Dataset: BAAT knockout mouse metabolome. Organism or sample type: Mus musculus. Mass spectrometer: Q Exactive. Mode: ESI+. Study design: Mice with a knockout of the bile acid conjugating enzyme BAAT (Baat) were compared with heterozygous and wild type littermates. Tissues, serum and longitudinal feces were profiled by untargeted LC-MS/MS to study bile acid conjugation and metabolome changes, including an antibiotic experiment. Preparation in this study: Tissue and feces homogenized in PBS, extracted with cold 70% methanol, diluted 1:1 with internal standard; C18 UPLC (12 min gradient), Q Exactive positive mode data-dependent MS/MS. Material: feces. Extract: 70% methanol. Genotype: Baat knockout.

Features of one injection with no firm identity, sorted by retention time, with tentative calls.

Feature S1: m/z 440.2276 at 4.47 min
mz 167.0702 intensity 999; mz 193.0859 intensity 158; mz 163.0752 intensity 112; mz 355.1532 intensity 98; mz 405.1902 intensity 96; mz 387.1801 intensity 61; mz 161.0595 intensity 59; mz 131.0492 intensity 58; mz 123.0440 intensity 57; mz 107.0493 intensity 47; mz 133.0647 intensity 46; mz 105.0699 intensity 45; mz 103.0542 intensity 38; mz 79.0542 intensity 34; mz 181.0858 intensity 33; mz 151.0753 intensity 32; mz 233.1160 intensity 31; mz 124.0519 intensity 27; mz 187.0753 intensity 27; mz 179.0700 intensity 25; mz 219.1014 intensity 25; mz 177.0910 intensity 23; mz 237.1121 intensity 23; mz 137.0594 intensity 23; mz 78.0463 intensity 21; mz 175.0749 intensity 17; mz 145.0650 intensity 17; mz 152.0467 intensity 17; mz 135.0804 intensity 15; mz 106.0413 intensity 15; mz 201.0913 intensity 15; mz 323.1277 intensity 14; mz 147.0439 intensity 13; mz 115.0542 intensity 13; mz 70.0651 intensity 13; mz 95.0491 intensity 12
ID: Tentatively 5,5'-Dimethoxysecoisolariciresinol, COc1cc(CC(CO)C(CO)Cc2cc(OC)c(O)c(OC)c2)cc(OC)c1O (C22H30O8, [M+NH4]+). Confidence 0.53.
Possible structures for C22H30O8 [M+NH4]+ (probability): 5,5'-Dimethoxysecoisolariciresinol, COc1cc(CC(CO)C(CO)Cc2cc(OC)c(O)c(OC)c2)cc(OC)c1O: 0.53 | other: 0.47
Fragment ions: m/z 105.0699 C8H9+ | m/z 107.0493 C7H7O+ | m/z 123.0440 C7H7O2+ | m/z 131.0492 C9H7O+ | m/z 133.0647 C9H9O+ | m/z 161.0595 C10H9O2+ | m/z 163.0752 C10H11O2+ | m/z 167.0702 C9H11O3+ | m/z 193.0859 C11H13O3+ | m/z 355.1532 C21H23O5+ | m/z 387.1801 C22H27O6+ | m/z 405.1902 C22H29O7+

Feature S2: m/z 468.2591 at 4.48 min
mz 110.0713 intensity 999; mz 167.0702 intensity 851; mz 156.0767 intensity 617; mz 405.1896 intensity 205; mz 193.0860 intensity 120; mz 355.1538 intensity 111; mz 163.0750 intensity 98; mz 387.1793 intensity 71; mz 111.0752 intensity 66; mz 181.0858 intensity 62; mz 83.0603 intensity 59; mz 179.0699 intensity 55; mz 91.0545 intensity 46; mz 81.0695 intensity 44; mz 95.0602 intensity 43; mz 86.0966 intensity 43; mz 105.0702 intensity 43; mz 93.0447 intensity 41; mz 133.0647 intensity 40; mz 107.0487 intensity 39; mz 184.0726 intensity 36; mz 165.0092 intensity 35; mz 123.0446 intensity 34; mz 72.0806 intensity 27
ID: Fragments with one fitting formula: 156.0767 C6H10N3O2+, 110.0713 C5H8N3+, 83.0603 C4H7N2+. Commonly read as 110.0713 (histidine immonium), though other structures fit.

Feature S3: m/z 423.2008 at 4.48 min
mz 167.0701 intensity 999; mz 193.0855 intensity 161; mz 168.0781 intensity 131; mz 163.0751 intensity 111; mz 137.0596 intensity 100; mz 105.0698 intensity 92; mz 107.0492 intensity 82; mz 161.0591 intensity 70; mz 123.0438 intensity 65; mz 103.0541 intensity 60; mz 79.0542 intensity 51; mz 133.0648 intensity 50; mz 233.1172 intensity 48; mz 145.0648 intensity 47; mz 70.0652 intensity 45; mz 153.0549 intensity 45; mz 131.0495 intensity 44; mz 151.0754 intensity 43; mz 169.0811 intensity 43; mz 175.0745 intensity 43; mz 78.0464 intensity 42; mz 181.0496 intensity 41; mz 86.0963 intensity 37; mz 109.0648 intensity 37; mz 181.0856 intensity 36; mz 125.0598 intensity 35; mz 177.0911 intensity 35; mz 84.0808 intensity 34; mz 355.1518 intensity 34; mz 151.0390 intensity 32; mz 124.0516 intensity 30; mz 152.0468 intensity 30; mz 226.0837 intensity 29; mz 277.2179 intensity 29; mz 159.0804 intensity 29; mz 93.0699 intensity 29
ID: Tentatively 5,5'-Dimethoxysecoisolariciresinol, COc1cc(CC(CO)C(CO)Cc2cc(OC)c(O)c(OC)c2)cc(OC)c1O (C22H30O8, [M+H]+). Confidence 0.52.
Possible structures for C22H30O8 [M+H]+ (probability): 5,5'-Dimethoxysecoisolariciresinol, COc1cc(CC(CO)C(CO)Cc2cc(OC)c(O)c(OC)c2)cc(OC)c1O: 0.52 | COc1cc(CC(O)C(O)CC(O)CCc2cc(OC)c(O)c(OC)c2)ccc1O: 0.04 | other: 0.44
Fragment ions: m/z 79.0542 C6H7+ | m/z 103.0541 C8H7+ | m/z 105.0698 C8H9+ | m/z 107.0492 C7H7O+ | m/z 123.0438 C7H7O2+ | m/z 131.0495 C9H7O+ | m/z 133.0648 C9H9O+ | m/z 137.0596 C8H9O2+ | m/z 145.0648 C10H9O+ | m/z 151.0754 C9H11O2+ | m/z 153.0549 C8H9O3+ | m/z 161.0591 C10H9O2+ | m/z 163.0751 C10H11O2+ | m/z 167.0701 C9H11O3+ | m/z 168.0781 C9H12O3+• | m/z 175.0745 C11H11O2+ | m/z 181.0496 C9H9O4+ | m/z 193.0855 C11H13O3+ | m/z 233.1172 C14H17O3+

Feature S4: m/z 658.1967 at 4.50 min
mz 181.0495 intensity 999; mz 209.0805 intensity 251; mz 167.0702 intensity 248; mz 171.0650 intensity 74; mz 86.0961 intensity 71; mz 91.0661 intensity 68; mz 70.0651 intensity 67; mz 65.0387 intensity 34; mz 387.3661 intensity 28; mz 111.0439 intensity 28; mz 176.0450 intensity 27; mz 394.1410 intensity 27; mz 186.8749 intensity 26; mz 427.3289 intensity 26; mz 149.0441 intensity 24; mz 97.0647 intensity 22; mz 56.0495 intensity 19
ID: Best ion formula, uncertain: C28H36NO17+. Confidence 0.74.
Fragment ions: m/z 70.0651 C4H8N+ | m/z 86.0961 C5H12N+ | m/z 167.0702 C9H11O3+ | m/z 171.0650 C8H11O4+ | m/z 181.0495 C9H9O4+ | m/z 209.0805 C11H13O4+

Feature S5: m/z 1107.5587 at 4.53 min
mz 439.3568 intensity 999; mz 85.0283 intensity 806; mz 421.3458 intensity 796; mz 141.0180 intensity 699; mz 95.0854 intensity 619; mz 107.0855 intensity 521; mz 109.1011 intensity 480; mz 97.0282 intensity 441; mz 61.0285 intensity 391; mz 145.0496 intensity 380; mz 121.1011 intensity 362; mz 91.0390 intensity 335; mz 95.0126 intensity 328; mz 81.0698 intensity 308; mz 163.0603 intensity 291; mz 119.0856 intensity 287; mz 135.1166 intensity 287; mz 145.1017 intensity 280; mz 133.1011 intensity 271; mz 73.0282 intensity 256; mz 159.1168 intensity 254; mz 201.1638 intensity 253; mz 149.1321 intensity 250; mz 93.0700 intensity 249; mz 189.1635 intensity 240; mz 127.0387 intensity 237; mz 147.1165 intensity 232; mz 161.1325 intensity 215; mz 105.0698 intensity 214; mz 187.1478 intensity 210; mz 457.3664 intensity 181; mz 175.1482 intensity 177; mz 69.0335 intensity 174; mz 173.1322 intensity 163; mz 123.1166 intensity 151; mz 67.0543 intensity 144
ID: [M+H]+ of C53H86O24; a weak lead is CC1(C)CC2C3=CCC4C5(C)CCC(OC6OC(C(=O)O)C(O)C(O)C6OC6OC(CO)C(O)C(O)C6OC6OC(CO)C(O)C(O)C6O)C(C)(CO)C5CCC4(C)C3(C)CCC2(C)C(OC2OCC(O)C(O)C2O)C1O or something close to it. Confidence 0.53.
Possible structures for C53H86O24 [M+H]+ (probability): Soyasaponin A2, CC1(C)CC2C3=CCC4C5(C)CCC(OC6OC(C(=O)O)C(O)C(O)C6OC6OC(CO)C(O)C(O)C6O)C(C)(CO)C5CCC4(C)C3(C)CCC2(C)C(OC2OCC(O)C(OC3OC(CO)C(O)C(O)C3O)C2O)C1O: 0.30 | CC1(C)CC2C3=CCC4C5(C)CCC(OC6OC(C(=O)O)C(O)C(O)C6OC6OC(CO)C(O)C(O)C6O)C(C)(CO)C5CCC4(C)C3(C)CCC2(C)C(OC2OCC(O)C(O)C2OC2OC(CO)C(O)C(O)C2O)C1O: 0.12 | CC1(C)CC2C3=CCC4C5(C)CCC(OC6OC(C(=O)O)C(O)C(O)C6OC6OC(CO)C(O)C(O)C6OC6OC(CO)C(O)C(O)C6O)C(C)(CO)C5CCC4(C)C3(C)CCC2(C)C(OC2OCC(O)C(O)C2O)C1O: 0.06 | CC1(C)CC(O)C2(CO)C(O)CC3(C)C(=CCC4C5(C)CCC(OC6OC(C(=O)O)C(O)C(OC7OCC(O)C(O)C7OC7OC(CO)C(O)C(O)C7O)C6OC6OC(CO)C(O)C(O)C6O)C(C)(C)C5CCC43C)C2C1: 0.06 | other: 0.46
Fragment ions: m/z 61.0285 C2H5O2+ | m/z 67.0543 C5H7+ | m/z 69.0335 C4H5O+ | m/z 73.0282 C3H5O2+ | m/z 81.0698 C6H9+ | m/z 85.0283 C4H5O2+ | m/z 91.0390 C3H7O3+ | m/z 93.0700 C7H9+ | m/z 95.0126 C5H3O2+ | m/z 95.0854 C7H11+ | m/z 97.0282 C5H5O2+ | m/z 105.0698 C8H9+ | m/z 107.0855 C8H11+ | m/z 109.1011 C8H13+ | m/z 119.0856 C9H11+ | m/z 121.1011 C9H13+ | m/z 123.1166 C9H15+ | m/z 127.0387 C6H7O3+ | m/z 133.1011 C10H13+ | m/z 135.1166 C10H15+ | m/z 141.0180 C6H5O4+ | m/z 145.0496 C6H9O4+ | m/z 145.1017 C11H13+ | m/z 147.1165 C11H15+ | m/z 149.1321 C11H17+ | m/z 159.1168 C12H15+ | m/z 161.1325 C12H17+ | m/z 163.0603 C6H11O5+ | m/z 173.1322 C13H17+ | m/z 175.1482 C13H19+ | m/z 187.1478 C14H19+ | m/z 189.1635 C14H21+ | m/z 201.1638 C15H21+ | m/z 421.3458 C30H45O+ | m/z 439.3568 C30H47O2+ | m/z 457.3664 C30H49O3+

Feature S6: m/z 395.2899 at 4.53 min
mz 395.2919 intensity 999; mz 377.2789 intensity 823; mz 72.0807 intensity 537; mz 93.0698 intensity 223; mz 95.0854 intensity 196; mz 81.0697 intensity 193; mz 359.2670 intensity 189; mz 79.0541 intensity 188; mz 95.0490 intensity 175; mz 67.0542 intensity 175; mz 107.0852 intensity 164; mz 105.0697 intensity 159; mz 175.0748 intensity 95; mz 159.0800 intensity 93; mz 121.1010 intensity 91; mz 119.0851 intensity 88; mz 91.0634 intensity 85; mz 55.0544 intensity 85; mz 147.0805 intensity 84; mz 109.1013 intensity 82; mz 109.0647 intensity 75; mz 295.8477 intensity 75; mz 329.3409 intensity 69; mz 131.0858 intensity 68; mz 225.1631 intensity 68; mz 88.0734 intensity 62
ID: Best ion formula, uncertain: C22H39N2O4+. This scan alone may not settle the call. Confidence 0.81.
Fragment ions: m/z 55.0544 C4H7+ | m/z 67.0542 C5H7+ | m/z 72.0807 C4H10N+ | m/z 79.0541 C6H7+ | m/z 81.0697 C6H9+ | m/z 93.0698 C7H9+ | m/z 95.0490 C6H7O+ | m/z 95.0854 C7H11+ | m/z 105.0697 C8H9+ | m/z 107.0852 C8H11+ | m/z 109.0647 C7H9O+ | m/z 109.1013 C8H13+ | m/z 119.0851 C9H11+ | m/z 121.1010 C9H13+ | m/z 131.0858 C10H11+ | m/z 147.0805 C10H11O+ | m/z 159.0800 C11H11O+ | m/z 175.0748 C11H11O2+ | m/z 377.2789 C22H37N2O3+ | m/z 395.2919 C22H39N2O4+ (precursor)

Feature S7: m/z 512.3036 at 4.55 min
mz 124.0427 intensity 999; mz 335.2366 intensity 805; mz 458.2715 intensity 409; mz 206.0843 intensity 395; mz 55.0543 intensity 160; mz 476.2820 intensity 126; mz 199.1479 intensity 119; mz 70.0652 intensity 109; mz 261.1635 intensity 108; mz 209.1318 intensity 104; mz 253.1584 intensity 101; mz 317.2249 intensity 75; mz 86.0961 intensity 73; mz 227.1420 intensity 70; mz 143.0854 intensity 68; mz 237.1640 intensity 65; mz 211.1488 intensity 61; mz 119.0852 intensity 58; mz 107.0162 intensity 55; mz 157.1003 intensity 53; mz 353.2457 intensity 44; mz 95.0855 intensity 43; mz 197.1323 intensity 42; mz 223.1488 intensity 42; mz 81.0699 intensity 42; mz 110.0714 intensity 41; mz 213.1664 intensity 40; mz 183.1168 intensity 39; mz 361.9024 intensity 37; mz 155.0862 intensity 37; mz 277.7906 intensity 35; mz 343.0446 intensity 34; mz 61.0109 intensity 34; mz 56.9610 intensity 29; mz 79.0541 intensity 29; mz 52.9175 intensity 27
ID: Best ion formula, uncertain: C27H46NO6S+. Confidence 0.71.
Possible structures for C27H45NO6S [M+H]+ (probability): CC(CCC(=O)NCCS(C)(=O)=O)C1CCC2C3C(=O)CC4CC(O)CCC4(C)C3CC(O)C12C (in silico): 0.21 | other: 0.79
Fragment ions: m/z 55.0543 C4H7+ | m/z 70.0652 C4H8N+ | m/z 81.0699 C6H9+ | m/z 86.0961 C5H12N+ | m/z 95.0855 C7H11+ | m/z 107.0162 C3H7O2S+ | m/z 119.0852 C9H11+ | m/z 124.0427 C3H10NO2S+ | m/z 143.0854 C11H11+ | m/z 157.1003 C12H13+ | m/z 197.1323 C15H17+ | m/z 199.1479 C15H19+ | m/z 206.0843 C8H16NO3S+ | m/z 209.1318 C16H17+ | m/z 211.1488 C16H19+ | m/z 213.1664 C13H25S+ | m/z 223.1488 C17H19+ | m/z 227.1420 C16H19O+ | m/z 237.1640 C18H21+ | m/z 253.1584 C18H21O+ | m/z 261.1635 C20H21+ | m/z 317.2249 C24H29+ | m/z 335.2366 C24H31O+ | m/z 458.2715 C27H40NO3S+ | m/z 476.2820 C27H42NO4S+

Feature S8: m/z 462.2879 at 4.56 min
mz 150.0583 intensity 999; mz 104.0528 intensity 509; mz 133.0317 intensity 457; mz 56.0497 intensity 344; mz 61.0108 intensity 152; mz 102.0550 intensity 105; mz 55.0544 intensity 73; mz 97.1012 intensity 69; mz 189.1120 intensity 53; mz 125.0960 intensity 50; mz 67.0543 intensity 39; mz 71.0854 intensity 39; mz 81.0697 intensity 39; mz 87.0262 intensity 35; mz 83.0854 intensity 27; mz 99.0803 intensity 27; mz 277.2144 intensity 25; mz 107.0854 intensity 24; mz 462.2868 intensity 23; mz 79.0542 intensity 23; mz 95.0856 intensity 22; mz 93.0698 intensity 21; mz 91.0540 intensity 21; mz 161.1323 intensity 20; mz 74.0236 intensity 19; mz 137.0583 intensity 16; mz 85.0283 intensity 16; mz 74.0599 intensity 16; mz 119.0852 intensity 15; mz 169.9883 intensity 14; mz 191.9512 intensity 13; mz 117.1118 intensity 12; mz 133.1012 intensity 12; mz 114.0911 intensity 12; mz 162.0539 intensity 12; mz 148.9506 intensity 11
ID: Best ion formula, uncertain: C23H44NO6S+. Confidence 0.72.
Fragment ions: m/z 55.0544 C4H7+ | m/z 56.0497 C3H6N+ | m/z 61.0108 C2H5S+ | m/z 97.1012 C7H13+ | m/z 102.0550 C4H8NO2+ | m/z 104.0528 C4H10NS+ | m/z 125.0960 C8H13O+ | m/z 133.0317 C5H9O2S+ | m/z 150.0583 C5H12NO2S+ | m/z 189.1120 C9H17O4+ | m/z 462.2868 C23H44NO6S+ (precursor)

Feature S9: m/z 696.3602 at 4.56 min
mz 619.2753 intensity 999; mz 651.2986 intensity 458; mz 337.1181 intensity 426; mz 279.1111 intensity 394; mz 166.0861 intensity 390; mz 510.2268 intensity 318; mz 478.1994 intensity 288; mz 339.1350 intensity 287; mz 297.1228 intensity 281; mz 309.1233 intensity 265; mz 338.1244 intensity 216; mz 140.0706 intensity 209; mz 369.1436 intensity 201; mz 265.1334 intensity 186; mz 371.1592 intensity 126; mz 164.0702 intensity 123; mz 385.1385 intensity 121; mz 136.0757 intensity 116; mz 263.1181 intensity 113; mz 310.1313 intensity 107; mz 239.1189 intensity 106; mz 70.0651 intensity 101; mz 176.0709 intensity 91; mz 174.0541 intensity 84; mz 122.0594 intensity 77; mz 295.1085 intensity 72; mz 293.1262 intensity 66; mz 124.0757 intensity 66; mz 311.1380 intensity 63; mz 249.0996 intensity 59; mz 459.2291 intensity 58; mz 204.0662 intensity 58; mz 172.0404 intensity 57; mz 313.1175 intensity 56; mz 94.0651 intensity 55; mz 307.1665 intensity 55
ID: Fragments with one fitting formula: 140.0706 C7H10NO2+, 136.0757 C8H10NO+, 124.0757 C7H10NO+, 94.0651 C6H8N+, 70.0651 C4H8N+.

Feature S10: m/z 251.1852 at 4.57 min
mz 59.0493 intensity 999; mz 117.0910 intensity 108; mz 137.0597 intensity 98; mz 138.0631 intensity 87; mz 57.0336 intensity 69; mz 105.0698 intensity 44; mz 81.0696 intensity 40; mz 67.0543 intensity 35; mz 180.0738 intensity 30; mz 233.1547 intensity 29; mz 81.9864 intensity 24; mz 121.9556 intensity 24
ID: [M+H]+ of C12H26O5; a weak lead is Tetrapropylene glycol, CC(O)COC(C)COC(C)COC(C)CO or something close to it. Confidence 0.51.
Possible structures for C12H26O5 [M+H]+ (probability): Tetrapropylene glycol, CC(O)COC(C)COC(C)COC(C)CO: 0.32 | CC(O)COCC(C)OC(C)COCC(C)O: 0.07 | 1-[2-[2-(2-hydroxypropoxy)propoxy]propoxy]propan-2-ol, CC(O)COCC(C)OCC(C)OCC(C)O: 0.06 | 3-[3-[3-(3-hydroxypropoxy)propoxy]propoxy]propan-1-ol, OCCCOCCCOCCCOCCCO: 0.04 | other: 0.51
Fragment ions: m/z 57.0336 C3H5O+ | m/z 59.0493 C3H7O+ | m/z 81.0696 C6H9+ | m/z 105.0698 C8H9+ | m/z 117.0910 C6H13O2+

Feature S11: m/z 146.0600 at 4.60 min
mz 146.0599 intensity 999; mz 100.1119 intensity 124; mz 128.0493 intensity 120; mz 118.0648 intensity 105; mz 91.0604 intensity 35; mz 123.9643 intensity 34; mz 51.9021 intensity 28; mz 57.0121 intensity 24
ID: Ion formula C9H8NO+; adduct and structure open.

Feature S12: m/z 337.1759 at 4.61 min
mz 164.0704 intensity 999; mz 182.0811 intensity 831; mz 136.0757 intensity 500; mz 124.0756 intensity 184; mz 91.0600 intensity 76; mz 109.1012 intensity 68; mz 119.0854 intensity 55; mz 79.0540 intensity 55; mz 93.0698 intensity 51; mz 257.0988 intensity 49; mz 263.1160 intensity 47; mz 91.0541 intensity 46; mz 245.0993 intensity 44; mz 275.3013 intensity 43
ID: Best ion formula, uncertain: C17H25N2O5+. Another ion of the same compound would help confirm this. Confidence 0.81.
Fragment ions: m/z 79.0540 C6H7+ | m/z 91.0541 C7H7+ | m/z 93.0698 C7H9+ | m/z 109.1012 C8H13+ | m/z 119.0854 C9H11+ | m/z 124.0756 C7H10NO+ | m/z 136.0757 C8H10NO+ | m/z 164.0704 C9H10NO2+ | m/z 182.0811 C9H12NO3+

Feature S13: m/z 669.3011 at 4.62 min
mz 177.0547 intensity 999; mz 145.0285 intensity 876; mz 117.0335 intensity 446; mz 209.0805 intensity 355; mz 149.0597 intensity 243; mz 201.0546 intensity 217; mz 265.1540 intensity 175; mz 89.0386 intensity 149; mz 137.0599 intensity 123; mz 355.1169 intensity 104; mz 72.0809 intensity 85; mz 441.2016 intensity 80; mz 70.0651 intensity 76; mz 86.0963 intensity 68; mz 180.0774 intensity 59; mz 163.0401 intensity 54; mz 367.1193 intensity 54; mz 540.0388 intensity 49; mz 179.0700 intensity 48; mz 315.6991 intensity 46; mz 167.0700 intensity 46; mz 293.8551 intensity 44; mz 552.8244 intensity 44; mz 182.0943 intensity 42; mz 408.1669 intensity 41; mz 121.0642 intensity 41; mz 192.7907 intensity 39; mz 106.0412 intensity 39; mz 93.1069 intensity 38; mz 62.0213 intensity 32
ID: Best ion formula, uncertain: C35H45N2O11+. Confidence 0.78.
Fragment ions: m/z 70.0651 C4H8N+ | m/z 72.0809 C4H10N+ | m/z 86.0963 C5H12N+ | m/z 89.0386 C7H5+ | m/z 117.0335 C8H5O+ | m/z 121.0642 C8H9O+ | m/z 137.0599 C8H9O2+ | m/z 145.0285 C9H5O2+ | m/z 149.0597 C9H9O2+ | m/z 167.0700 C9H11O3+ | m/z 177.0547 C10H9O3+ | m/z 179.0700 C10H11O3+ | m/z 201.0546 C12H9O3+ | m/z 209.0805 C11H13O4+ | m/z 265.1540 C14H21N2O3+ | m/z 355.1169 C20H19O6+ | m/z 441.2016 C24H29N2O6+

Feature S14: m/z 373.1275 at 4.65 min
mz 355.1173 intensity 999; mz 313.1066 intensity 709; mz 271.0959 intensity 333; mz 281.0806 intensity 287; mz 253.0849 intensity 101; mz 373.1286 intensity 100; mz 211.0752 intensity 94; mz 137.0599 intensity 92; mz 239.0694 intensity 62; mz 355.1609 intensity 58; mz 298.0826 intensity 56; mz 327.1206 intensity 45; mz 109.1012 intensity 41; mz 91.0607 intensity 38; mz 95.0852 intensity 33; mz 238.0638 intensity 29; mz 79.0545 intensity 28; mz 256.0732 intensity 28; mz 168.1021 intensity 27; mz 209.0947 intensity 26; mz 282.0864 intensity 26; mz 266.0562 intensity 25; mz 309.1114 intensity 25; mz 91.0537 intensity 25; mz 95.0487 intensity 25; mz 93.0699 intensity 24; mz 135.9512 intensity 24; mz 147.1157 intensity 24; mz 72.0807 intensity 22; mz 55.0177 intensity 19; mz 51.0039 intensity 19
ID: Likely formula C20H20O7 ([M+H]+, ion C20H21O7+). Confidence 0.85.
Fragment ions: m/z 109.1012 C8H13+ | m/z 137.0599 C8H9O2+ | m/z 211.0752 C14H11O2+ | m/z 239.0694 C15H11O3+ | m/z 253.0849 C16H13O3+ | m/z 271.0959 C16H15O4+ | m/z 281.0806 C17H13O4+ | m/z 313.1066 C18H17O5+ | m/z 355.1173 C20H19O6+ | m/z 373.1286 C20H21O7+ (precursor)

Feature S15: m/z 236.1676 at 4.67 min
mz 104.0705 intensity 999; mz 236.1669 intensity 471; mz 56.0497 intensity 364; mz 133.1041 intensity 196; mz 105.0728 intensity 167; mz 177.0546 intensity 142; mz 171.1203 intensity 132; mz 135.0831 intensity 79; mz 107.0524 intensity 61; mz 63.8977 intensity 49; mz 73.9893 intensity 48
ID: Candidate ion formulas, none certain: C11H26NO2S+, score 0.82. Top candidate: [M+H]+ of C11H25NO2S. Assuming C11H26NO2S+: assigned ions: 171.1203 C10H19S+, 135.0831 C6H15OS+, 133.1041 C7H17S+, 107.0524 C4H11OS+, 104.0705 C4H10NO2+, 56.0497 C3H6N+.

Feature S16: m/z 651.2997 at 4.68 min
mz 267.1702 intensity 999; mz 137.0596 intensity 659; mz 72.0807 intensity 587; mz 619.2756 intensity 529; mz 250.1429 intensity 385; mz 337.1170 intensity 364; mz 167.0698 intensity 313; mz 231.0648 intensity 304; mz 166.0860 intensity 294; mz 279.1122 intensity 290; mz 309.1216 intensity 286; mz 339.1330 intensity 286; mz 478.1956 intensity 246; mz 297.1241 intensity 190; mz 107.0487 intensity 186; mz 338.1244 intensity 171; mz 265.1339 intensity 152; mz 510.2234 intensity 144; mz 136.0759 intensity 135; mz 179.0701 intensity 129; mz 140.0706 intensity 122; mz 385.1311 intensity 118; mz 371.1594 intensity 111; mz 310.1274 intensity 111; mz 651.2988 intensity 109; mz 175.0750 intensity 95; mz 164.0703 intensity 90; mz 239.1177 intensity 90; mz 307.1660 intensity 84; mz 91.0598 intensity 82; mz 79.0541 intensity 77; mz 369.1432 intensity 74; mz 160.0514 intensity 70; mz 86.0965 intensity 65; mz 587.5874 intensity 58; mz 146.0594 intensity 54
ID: Likely formula C34H42N4O9 ([M+H]+, ion C34H43N4O9+). This scan alone may not settle the call. Confidence 0.72.
Fragment ions: m/z 72.0807 C4H10N+ | m/z 79.0541 C6H7+ | m/z 86.0965 C5H12N+ | m/z 107.0487 C7H7O+ | m/z 136.0759 C8H10NO+ | m/z 137.0596 C8H9O2+ | m/z 140.0706 C7H10NO2+ | m/z 146.0594 C9H8NO+ | m/z 164.0703 C9H10NO2+ | m/z 166.0860 C9H12NO2+ | m/z 167.0698 C9H11O3+ | m/z 175.0750 C11H11O2+ | m/z 179.0701 C10H11O3+ | m/z 231.0648 C13H11O4+ | m/z 239.1177 C15H15N2O+ | m/z 250.1429 C14H20NO3+ | m/z 265.1339 C17H17N2O+ | m/z 267.1702 C14H23N2O3+ | m/z 279.1122 C17H15N2O2+ | m/z 297.1241 C17H17N2O3+ | m/z 307.1660 C16H23N2O4+ | m/z 309.1216 C15H19NO6+• | m/z 337.1170 C19H17N2O4+ | m/z 338.1244 C16H20NO7+ | m/z 339.1330 C19H19N2O4+ | m/z 369.1432 C20H21N2O5+ | m/z 371.1594 C20H23N2O5+ | m/z 385.1311 C24H19NO4+• | m/z 478.1956 C26H28N3O6+ | m/z 510.2234 C27H32N3O7+ | m/z 619.2756 C33H39N4O8+ | m/z 651.2988 C34H43N4O9+ (precursor)
